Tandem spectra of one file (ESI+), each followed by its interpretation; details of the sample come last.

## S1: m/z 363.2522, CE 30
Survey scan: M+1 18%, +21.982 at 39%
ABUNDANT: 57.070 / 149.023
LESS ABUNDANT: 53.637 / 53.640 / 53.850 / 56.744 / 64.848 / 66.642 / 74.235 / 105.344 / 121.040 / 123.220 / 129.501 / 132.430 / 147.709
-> Tentatively Diheptyl phthalate, CCCCCCCOC(=O)c1ccccc1C(=O)OCCCCCCC or a related isomer (C22H34O4, [M+H]+). Class: Benzene and substituted derivatives. (p = 0.63). Retention 908 s.
Peaks: 57.070: C4H9+; 149.023: C8H5O3+
Structure candidates for C22H34O4 [M+H]+, most likely first: Diheptyl phthalate, CCCCCCCOC(=O)c1ccccc1C(=O)OCCCCCCC 0.36; Diisoheptyl phthalate, CC(C)CCCCOC(=O)c1ccccc1C(=O)OCCCCC(C)C 0.14; not listed 0.50

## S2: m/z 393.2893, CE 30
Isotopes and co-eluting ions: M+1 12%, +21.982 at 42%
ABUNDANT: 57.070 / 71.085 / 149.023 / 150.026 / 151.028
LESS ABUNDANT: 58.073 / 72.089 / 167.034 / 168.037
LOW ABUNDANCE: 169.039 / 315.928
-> Fragments with one fitting formula: 71.085 C5H11+, 57.070 C4H9+. No confident formula. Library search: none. Retention 881 s.

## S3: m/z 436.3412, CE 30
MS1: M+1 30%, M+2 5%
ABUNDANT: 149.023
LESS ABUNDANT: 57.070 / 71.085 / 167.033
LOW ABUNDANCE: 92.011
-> C26H46NO4+; most likely C26H42O4 as [M+NH4]+. No structure assigned. Class: Benzene and substituted derivatives. (p = 0.93). Retention 915 s.
Peaks: 57.070: C4H9+; 71.085: C5H11+; 149.023: C8H5O3+; 167.033: C8H7O4+
Structure candidates for C26H42O4 [M+NH4]+, most likely first: Dinonyl phthalate, CCCCCCCCCOC(=O)c1ccccc1C(=O)OCCCCCCCCC 0.11; Octyl decyl phthalate, CCCCCCCCCCOC(=O)c1ccccc1C(=O)OCCCCCCCC 0.05; 1-O-heptyl 2-O-undecyl benzene-1,2-dicarboxylate, CCCCCCCCCCCOC(=O)c1ccccc1C(=O)OCCCCCCC 0.04; bis(2-ethylheptyl) benzene-1,2-dicarboxylate, CCCCCC(CC)COC(=O)c1ccccc1C(=O)OCC(CC)CCCCC 0.03; not listed 0.77

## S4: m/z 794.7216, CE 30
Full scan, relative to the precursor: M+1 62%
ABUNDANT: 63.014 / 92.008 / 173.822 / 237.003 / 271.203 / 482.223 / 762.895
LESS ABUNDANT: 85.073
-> Best ion formula, uncertain: C49H96NO6+. This scan alone may not settle the call. Much of the strong signal is not assigned to this ion. Retention 888 s.

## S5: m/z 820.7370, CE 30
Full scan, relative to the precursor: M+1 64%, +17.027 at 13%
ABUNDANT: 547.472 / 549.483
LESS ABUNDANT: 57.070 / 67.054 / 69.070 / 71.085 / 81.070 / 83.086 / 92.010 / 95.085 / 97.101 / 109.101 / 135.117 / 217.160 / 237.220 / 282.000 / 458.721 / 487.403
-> The ion is C51H98NO6+. Class: Glycerolipids. (p = 0.99). Retention 955 s.
Peaks: 57.070: C4H9+; 67.054: C5H7+; 69.070: C5H9+; 71.085: C5H11+; 81.070: C6H9+; 83.086: C6H11+; 95.085: C7H11+; 97.101: C7H13+; 109.101: C8H13+; 135.117: C10H15+; 237.220: C16H29O+; 547.472: C35H63O4+

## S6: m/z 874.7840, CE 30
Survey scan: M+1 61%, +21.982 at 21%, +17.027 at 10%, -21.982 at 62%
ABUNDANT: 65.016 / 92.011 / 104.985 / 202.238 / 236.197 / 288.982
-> Best ion formula, uncertain: C55H104NO6+. Much of the strong signal is not assigned to this ion. Retention 948 s.

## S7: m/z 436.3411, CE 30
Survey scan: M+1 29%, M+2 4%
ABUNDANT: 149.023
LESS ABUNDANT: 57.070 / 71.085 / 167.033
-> C26H46NO4+; most likely C26H42O4 as [M+NH4]+. No structure assigned. Class: Benzene and substituted derivatives. (p = 0.93). Retention 882 s.
Peaks: 57.070: C4H9+; 71.085: C5H11+; 149.023: C8H5O3+; 167.033: C8H7O4+
Structure candidates for C26H42O4 [M+NH4]+, most likely first: Dinonyl phthalate, CCCCCCCCCOC(=O)c1ccccc1C(=O)OCCCCCCCCC 0.11; Octyl decyl phthalate, CCCCCCCCCCOC(=O)c1ccccc1C(=O)OCCCCCCCC 0.05; 1-O-heptyl 2-O-undecyl benzene-1,2-dicarboxylate, CCCCCCCCCCCOC(=O)c1ccccc1C(=O)OCCCCCCC 0.04; bis(2-ethylheptyl) benzene-1,2-dicarboxylate, CCCCCC(CC)COC(=O)c1ccccc1C(=O)OCC(CC)CCCCC 0.03; not listed 0.77

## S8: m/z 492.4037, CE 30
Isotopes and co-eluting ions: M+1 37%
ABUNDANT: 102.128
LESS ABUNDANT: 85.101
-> Best ion formula, uncertain: C30H54NO4+. (p = 0.81). Retention 932 s.
Peaks: 85.101: C6H13+

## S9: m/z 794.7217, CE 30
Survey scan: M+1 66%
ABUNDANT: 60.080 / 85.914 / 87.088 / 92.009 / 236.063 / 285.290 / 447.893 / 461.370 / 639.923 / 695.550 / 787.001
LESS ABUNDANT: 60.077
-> The ion is C49H96NO6+. This scan alone may not settle the call. Much of the strong signal is not assigned to this ion. Retention 915 s.

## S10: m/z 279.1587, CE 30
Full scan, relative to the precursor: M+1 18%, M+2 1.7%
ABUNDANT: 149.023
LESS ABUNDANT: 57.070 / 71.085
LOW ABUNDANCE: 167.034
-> [M+H]+ of C16H22O4; best candidate, uncertain: MEHP, CCCCC(CC)COC(=O)c1ccccc1C(=O)O. Class: Benzene and substituted derivatives. (p = 0.66). Retention 884 s.
Peaks: 57.070: C4H9+; 71.085: C5H11+; 149.023: C8H5O3+
Structure candidates for C16H22O4 [M+H]+, most likely first: MEHP, CCCCC(CC)COC(=O)c1ccccc1C(=O)O 0.66; Octyl hydrogen phthalate, CCCCCCCCOC(=O)c1ccccc1C(=O)O 0.04; not listed 0.30

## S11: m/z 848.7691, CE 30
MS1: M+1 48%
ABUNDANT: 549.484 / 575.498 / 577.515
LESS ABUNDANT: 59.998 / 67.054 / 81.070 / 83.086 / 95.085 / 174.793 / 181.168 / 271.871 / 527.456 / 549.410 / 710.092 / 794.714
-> The ion is C53H102NO6+. Retention 907 s.

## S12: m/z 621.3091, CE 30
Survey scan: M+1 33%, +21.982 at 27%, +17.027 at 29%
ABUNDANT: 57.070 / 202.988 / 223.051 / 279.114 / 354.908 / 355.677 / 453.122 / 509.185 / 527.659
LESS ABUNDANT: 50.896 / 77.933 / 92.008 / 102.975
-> Tentatively CC(C)(C)c1ccc(OP2OCC3(CO2)COP(=O)(Oc2ccc(C(C)(C)C)cc2C(C)(C)C)OC3)c(C(C)(C)C)c1 or a related isomer (C33H50O7P2, [M+H]+). This scan alone may not settle the call. (p = 0.50). Retention 917 s.
Peaks: 57.070: C4H9+; 223.051: C11H12O3P+; 279.114: C15H20O3P+; 453.122: C21H27O7P2+; 509.185: C25H35O7P2+

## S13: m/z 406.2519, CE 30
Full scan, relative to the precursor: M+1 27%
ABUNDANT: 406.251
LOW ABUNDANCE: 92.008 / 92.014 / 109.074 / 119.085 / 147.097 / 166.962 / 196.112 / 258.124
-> The ion is C30H32N+. This scan alone may not settle the call. Retention 925 s.

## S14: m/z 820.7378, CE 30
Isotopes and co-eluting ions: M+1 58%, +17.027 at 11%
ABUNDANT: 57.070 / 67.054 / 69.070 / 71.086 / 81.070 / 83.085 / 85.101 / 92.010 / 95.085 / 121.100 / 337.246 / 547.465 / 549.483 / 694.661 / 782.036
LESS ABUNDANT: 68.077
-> The ion is C51H98NO6+. Class: Glycerolipids. (p = 0.99). Retention 907 s.
Peaks: 57.070: C4H9+; 67.054: C5H7+; 69.070: C5H9+; 71.086: C5H11+; 81.070: C6H9+; 83.085: C6H11+; 85.101: C6H13+; 95.085: C7H11+; 121.100: C9H13+; 694.661: C48H86O2+•

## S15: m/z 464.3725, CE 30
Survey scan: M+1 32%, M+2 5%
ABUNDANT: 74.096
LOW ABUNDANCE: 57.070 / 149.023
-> Best ion formula, uncertain: C28H50NO4+. (p = 0.78). Retention 936 s.
Peaks: 57.070: C4H9+; 74.096: C4H12N+

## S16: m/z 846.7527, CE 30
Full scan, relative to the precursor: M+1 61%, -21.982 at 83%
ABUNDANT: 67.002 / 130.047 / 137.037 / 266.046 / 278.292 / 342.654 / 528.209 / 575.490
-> Best ion formula, uncertain: C53H100NO6+. Retention 872 s.

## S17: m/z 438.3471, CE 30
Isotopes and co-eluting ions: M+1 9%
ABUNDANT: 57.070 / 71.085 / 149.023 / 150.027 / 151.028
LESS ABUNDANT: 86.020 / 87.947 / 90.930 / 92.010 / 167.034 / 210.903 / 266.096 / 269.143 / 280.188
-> Fragments with one fitting formula: 71.085 C5H11+, 57.070 C4H9+. No confident formula. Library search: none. Retention 946 s.

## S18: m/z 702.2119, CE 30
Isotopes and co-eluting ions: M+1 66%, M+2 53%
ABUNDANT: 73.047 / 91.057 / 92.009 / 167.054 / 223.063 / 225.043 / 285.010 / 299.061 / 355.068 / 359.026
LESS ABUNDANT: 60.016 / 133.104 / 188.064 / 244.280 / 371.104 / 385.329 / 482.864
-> Likely siloxane background ion. (p = 0.95). Retention 915 s.

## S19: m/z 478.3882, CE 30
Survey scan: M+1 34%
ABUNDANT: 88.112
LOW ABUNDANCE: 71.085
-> Best ion formula, uncertain: C29H52NO4+. (p = 0.74). Retention 884 s.
Peaks: 71.085: C5H11+; 88.112: C5H14N+

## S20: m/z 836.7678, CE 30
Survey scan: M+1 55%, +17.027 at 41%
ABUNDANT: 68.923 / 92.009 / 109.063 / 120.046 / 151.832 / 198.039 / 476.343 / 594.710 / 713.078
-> Best ion formula, uncertain: C52H102NO6+. This scan alone may not settle the call. Retention 937 s.

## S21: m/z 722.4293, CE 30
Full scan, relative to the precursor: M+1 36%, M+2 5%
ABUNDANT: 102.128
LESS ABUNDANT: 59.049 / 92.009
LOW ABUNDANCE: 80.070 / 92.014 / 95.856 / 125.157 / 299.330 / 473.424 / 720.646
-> Fragments with one fitting formula: 102.128 C6H16N+, 59.049 C3H7O+. No confident formula. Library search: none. Retention 916 s.

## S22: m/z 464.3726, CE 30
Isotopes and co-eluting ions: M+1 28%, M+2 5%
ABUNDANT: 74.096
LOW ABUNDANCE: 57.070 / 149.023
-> Best ion formula, uncertain: C28H50NO4+. (p = 0.78). Retention 884 s.
Peaks: 74.096: C4H12N+

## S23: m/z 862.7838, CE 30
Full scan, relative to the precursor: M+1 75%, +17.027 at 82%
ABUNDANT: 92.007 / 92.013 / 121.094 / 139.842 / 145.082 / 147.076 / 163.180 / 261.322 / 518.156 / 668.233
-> Best ion formula, uncertain: C54H104NO6+. This scan alone may not settle the call. Much of the strong signal is not assigned to this ion. Retention 944 s.

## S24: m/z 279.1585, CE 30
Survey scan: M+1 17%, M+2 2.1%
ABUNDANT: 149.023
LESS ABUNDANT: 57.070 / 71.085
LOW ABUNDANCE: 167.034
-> [M+H]+ of C16H22O4; best candidate, uncertain: MEHP, CCCCC(CC)COC(=O)c1ccccc1C(=O)O. Class: Benzene and substituted derivatives. (p = 0.66). Retention 935 s.
Peaks: 57.070: C4H9+; 71.085: C5H11+; 149.023: C8H5O3+
Structure candidates for C16H22O4 [M+H]+, most likely first: MEHP, CCCCC(CC)COC(=O)c1ccccc1C(=O)O 0.66; Octyl hydrogen phthalate, CCCCCCCCOC(=O)c1ccccc1C(=O)O 0.04; not listed 0.30

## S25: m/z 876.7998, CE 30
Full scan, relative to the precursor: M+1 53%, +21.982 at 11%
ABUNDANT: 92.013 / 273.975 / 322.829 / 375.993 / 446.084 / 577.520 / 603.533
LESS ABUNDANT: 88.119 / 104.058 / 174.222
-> Best ion formula, uncertain: C55H106NO6+. Retention 951 s.

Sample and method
Species: Mus musculus
Acquired on: Thermo Q Exactive Orbitrap
Treatment: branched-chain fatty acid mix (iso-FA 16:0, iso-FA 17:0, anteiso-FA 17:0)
Genotype: wild type
Time: 96 h
Dose: 100 uM
Material: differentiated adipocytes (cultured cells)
Strain: 3T3-L1
Study: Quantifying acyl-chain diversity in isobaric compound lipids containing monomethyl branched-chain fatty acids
